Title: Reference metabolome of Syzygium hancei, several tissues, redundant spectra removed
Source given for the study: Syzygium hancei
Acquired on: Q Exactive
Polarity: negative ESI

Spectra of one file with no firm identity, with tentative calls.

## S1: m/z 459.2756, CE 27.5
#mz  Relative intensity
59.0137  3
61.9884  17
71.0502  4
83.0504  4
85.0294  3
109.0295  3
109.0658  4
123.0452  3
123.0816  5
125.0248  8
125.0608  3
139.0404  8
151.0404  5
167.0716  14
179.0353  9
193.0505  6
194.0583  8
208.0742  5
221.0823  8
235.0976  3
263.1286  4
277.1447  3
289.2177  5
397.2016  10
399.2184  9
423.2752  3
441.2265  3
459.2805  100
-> Small ions: 139.0404 C7H7O3-, 125.0608 C7H9O2-, 125.0248 C6H5O3-, 123.0816 C8H11O-, 123.0452 C7H7O2-, 109.0658 C7H9O-, 109.0295 C6H5O2-, 85.0294 C4H5O2-, 83.0504 C5H7O-, 71.0502 C4H7O-, 59.0137 C2H3O2-. No formula scored well. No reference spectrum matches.

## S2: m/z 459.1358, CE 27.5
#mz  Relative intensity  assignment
73.0295  38  C3H5O2-
99.0090  6  C4H3O3-
116.9288  9
117.0195  100  C4H5O4-
125.0245  7  C6H5O3-
169.0144  9  C7H5O5-
211.0245  5  C9H7O6-
271.0465  8
-> Best ion formula, uncertain: C16H27O15-. Confidence 0.76.

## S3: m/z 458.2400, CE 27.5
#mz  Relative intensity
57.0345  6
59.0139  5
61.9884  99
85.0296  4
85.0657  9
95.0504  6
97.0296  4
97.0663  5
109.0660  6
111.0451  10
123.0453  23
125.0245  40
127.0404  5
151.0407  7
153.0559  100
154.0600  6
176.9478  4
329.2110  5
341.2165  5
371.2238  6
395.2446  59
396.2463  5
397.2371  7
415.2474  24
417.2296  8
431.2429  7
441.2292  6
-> Tentative formulas, best first: C22H36NO9-, score 0.86. If C22H36NO9-: fragments: 153.0559 C8H9O3-, 151.0407 C8H7O3-, 127.0404 C6H7O3-, 125.0245 C6H5O3-, 123.0453 C7H7O2-, 111.0451 C6H7O2-, 109.0660 C7H9O-, 97.0663 C6H9O-, 97.0296 C5H5O2-, 95.0504 C6H7O-, 85.0657 C5H9O-, 59.0139 C2H3O2-, 57.0345 C3H5O-. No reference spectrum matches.

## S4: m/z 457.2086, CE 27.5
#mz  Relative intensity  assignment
55.0187  3
57.0345  4  C3H5O-
59.0139  96  C2H3O2-
61.9882  8
71.0139  46  C3H3O2-
72.9931  4
73.0295  16  C3H5O2-
75.0088  3
83.0139  8  C4H3O2-
85.0295  19  C4H5O2-
89.0246  14  C3H5O3-
99.0088  7  C4H3O3-
101.0245  39  C4H5O3-
113.0246  24  C5H5O3-
125.0244  5  C6H5O3-
133.1022  6  C10H13-
135.1182  27  C10H15-
159.0302  4  C6H7O5-
161.0456  33  C6H9O5-
161.0974  22  C11H13O-
179.1078  100  C11H15O2-
180.1107  7
251.1137  64  C10H19O7-
252.1164  5
397.2227  4
425.3054  4
457.2085  25  C22H33O10- (precursor)
-> C22H33O10-; most likely C22H34O10 as [M-H]-. No structure assigned. Confidence 0.83.

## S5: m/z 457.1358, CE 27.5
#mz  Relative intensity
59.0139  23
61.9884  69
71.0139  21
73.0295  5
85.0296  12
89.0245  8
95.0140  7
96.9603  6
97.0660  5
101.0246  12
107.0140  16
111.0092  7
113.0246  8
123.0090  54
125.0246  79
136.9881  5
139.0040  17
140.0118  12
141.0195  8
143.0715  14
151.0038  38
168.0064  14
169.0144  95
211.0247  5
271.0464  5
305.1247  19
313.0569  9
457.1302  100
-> Small ions: 143.0715 C7H11O3-, 141.0195 C6H5O4-, 125.0246 C6H5O3-, 113.0246 C5H5O3-, 111.0092 C5H3O3-, 101.0246 C4H5O3-, 97.0660 C6H9O-, 95.0140 C5H3O2-, 89.0245 C3H5O3-, 85.0296 C4H5O2-, 73.0295 C3H5O2-, 71.0139 C3H3O2-, 59.0139 C2H3O2-. No formula scored well. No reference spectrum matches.

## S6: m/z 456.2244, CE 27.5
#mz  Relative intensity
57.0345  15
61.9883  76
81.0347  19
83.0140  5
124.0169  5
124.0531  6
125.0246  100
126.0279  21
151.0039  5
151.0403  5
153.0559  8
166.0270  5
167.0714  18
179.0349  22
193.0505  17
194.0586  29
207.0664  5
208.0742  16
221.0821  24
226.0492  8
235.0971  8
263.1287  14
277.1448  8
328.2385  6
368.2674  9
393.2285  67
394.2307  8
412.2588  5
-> Tentative formulas, best first: C22H34NO9-, score 0.83. If C22H34NO9-: fragment formulas: 277.1448 C16H21O4-, 263.1287 C15H19O4-, 235.0971 C13H15O4-, 221.0821 C12H13O4-, 207.0664 C11H11O4-, 193.0505 C10H9O4-, 179.0349 C9H7O4-, 167.0714 C9H11O3-, 153.0559 C8H9O3-, 151.0403 C8H7O3-, 125.0246 C6H5O3-, 83.0140 C4H3O2-, 81.0347 C5H5O-, 57.0345 C3H5O-. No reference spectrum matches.

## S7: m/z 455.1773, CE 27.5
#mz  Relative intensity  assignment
59.0138  16  C2H3O2-
61.9883  9
71.0139  13  C3H3O2-
71.0503  13  C4H7O-
79.9575  7
85.0296  8  C4H5O2-
85.0657  4
87.0088  4
89.0246  7  C3H5O3-
95.0504  9  C6H7O-
96.9602  26
99.0453  4
101.0244  8  C4H5O3-
113.0246  5  C5H5O3-
113.0610  3
117.0559  100  C5H9O3-
118.0591  3
119.0352  4
123.0089  6
125.0246  14  C6H5O3-
131.0716  15  C6H11O3-
151.0037  3
159.0664  8  C7H11O4-
169.0143  13  C7H5O5-
175.0613  5  C7H11O5-
211.0252  5  C9H7O6-
271.0464  8
455.1774  79  C18H31O13- (precursor)
-> Best ion formula, uncertain: C18H31O13-. Confidence 0.67.
Possible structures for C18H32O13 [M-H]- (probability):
- alpha-Abep-(1->3)-Manp-(1->4)-Rhap, CC1OC(OC2C(O)C(CO)OC(OC3C(C)OC(O)C(O)C3O)C2O)C(O)CC1O 0.04
- CC1OC(OC2C(O)C(CO)OC(O)C2OC2OC(CO)C(O)C(O)C2O)CCC1O 0.04
- C=CCOC(CCO)OCC1(OC2OC(CO)C(O)C(O)C2O)OC(CO)C(O)C1O 0.04
- other 0.88

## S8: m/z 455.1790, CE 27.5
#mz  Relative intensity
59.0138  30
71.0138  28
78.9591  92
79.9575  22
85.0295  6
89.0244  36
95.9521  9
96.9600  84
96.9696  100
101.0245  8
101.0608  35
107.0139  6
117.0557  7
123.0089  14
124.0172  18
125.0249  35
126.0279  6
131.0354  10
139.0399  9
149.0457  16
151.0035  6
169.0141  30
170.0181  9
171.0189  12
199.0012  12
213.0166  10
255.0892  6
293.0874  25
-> Small ions: 149.0457 C5H9O5-, 139.0399 C7H7O3-, 131.0354 C5H7O4-, 125.0249 C6H5O3-, 117.0557 C5H9O3-, 101.0608 C5H9O2-, 101.0245 C4H5O3-, 89.0244 C3H5O3-, 85.0295 C4H5O2-, 71.0138 C3H3O2-, 59.0138 C2H3O2-. No formula scored well. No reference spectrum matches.

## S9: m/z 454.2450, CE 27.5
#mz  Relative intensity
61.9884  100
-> Best ion formula, uncertain: C23H36NO8-. Confidence 0.52.

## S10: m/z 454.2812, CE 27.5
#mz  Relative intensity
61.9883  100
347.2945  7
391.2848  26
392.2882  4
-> Best ion formula, uncertain: C24H40NO7-. Confidence 0.83.

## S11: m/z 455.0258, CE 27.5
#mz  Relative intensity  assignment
59.0138  7
61.9884  16
71.0138  3
96.9602  9
125.0243  4
145.0298  6  C9H5O2-
169.0144  5
195.0456  4  C13H7O2-
211.0238  5
223.0413  4
239.0341  4
251.0345  6
267.0305  6
271.0461  9
295.0250  9
305.0107  4
307.0242  4
309.1197  7
323.0203  12
324.0258  5
351.0148  61
352.0201  12
379.0093  10
383.0403  7
411.0359  34  C20H11O10- (loss of CO2)
412.0410  4
422.9997  15
455.0260  100  C21H11O12- (precursor)
-> Best ion formula, uncertain: C21H11O12-. Confidence 0.84.

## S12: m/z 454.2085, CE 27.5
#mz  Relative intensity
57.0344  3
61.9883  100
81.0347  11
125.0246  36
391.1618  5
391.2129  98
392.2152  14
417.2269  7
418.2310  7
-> Tentative formulas, best first: C22H32NO9-, score 0.85. If C22H32NO9-: main product ions: 125.0246 C6H5O3-, 81.0347 C5H5O-. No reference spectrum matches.

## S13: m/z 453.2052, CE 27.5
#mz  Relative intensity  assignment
57.0346  5  C3H5O-
61.9884  38
73.0778  3
81.0349  10  C5H5O-
83.0140  4
111.0455  5  C6H7O2-
125.0245  31  C6H5O3-
189.9311  4
417.2283  100  C24H33O6- (loss of HCl)
418.2304  12
-> Best ion formula, uncertain: C24H34ClO6-. Confidence 0.52.

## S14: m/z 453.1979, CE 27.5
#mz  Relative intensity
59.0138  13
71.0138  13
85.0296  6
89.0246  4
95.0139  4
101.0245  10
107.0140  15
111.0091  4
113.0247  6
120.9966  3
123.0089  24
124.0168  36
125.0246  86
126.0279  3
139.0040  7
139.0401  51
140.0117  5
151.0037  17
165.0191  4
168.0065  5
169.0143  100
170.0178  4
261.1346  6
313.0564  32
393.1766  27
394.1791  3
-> Mass differences fit C2H4O2 to 393.1766. Small ions: 139.0401 C7H7O3-, 125.0246 C6H5O3-, 113.0247 C5H5O3-, 101.0245 C4H5O3-, 85.0296 C4H5O2-, 71.0138 C3H3O2-, 59.0138 C2H3O2-. No formula scored well. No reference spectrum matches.

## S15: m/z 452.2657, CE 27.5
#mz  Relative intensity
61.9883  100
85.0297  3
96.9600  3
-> Best ion formula, uncertain: C24H38NO7-. Confidence 0.71.

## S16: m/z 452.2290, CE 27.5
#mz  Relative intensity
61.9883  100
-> Best ion formula, uncertain: C23H34NO8-. Confidence 0.52.

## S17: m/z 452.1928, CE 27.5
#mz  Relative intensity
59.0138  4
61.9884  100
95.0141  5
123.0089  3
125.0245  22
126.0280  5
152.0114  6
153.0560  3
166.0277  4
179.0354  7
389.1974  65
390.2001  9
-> Tentative formulas, best first: C22H30NO9-, score 0.90. If C22H30NO9-: assigned ions: 179.0354 C9H7O4-, 125.0245 C6H5O3-, 95.0141 C5H3O2-. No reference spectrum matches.

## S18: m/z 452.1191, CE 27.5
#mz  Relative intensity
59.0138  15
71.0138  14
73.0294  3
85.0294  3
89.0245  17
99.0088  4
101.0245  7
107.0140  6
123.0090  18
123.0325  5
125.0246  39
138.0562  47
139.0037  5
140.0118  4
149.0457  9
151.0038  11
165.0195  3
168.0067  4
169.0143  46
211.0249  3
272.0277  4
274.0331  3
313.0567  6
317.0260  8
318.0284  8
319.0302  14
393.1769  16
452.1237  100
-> Small ions: 149.0457 C5H9O5-, 138.0562 C7H8NO2-, 125.0246 C6H5O3-, 101.0245 C4H5O3-, 99.0088 C4H3O3-, 89.0245 C3H5O3-, 85.0294 C4H5O2-, 73.0294 C3H5O2-, 71.0138 C3H3O2-, 59.0138 C2H3O2-. No formula scored well. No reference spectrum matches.

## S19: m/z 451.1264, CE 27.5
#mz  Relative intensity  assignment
59.0139  12  C2H3O2-
61.9884  3
71.0139  5  C3H3O2-
89.0246  5  C3H5O3-
93.0347  7  C6H5O-
95.0143  2  C5H3O2-
101.0246  4  C4H5O3-
107.0141  6
111.0090  3  C5H3O3-
113.0249  3  C5H5O3-
117.0561  4  C5H9O3-
119.0508  2  C8H7O-
123.0090  21
125.0246  24  C6H5O3-
136.9884  2
137.0247  11  C7H5O3-
139.0042  8
140.0121  5  C6H4O4-•
141.0193  3  C6H5O4-
151.0040  15
152.0113  2
153.0199  2  C7H5O4-
168.0065  5  C7H4O5-•
169.0145  34  C7H5O5-
211.0251  5  C9H7O6-
271.0471  3  C11H11O8- (loss of C10H12O3)
313.0567  11  C13H13O9- (loss of C8H10O2)
451.1273  100  C21H23O11- (precursor)
-> Tentatively 6'-O-Galloylsalidroside, O=C(OCC1OC(OCCc2ccc(O)cc2)C(O)C(O)C1O)c1cc(O)c(O)c(O)c1 or a related isomer (C21H24O11, [M-H]-). Confidence 0.51.
Possible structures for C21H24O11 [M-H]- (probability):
- 6'-O-Galloylsalidroside, O=C(OCC1OC(OCCc2ccc(O)cc2)C(O)C(O)C1O)c1cc(O)c(O)c(O)c1 0.10
- O=C(OCC1OC(Oc2ccc(CCO)cc2)C(O)C(O)C1O)c1cc(O)c(O)c(O)c1 0.09
- other 0.81
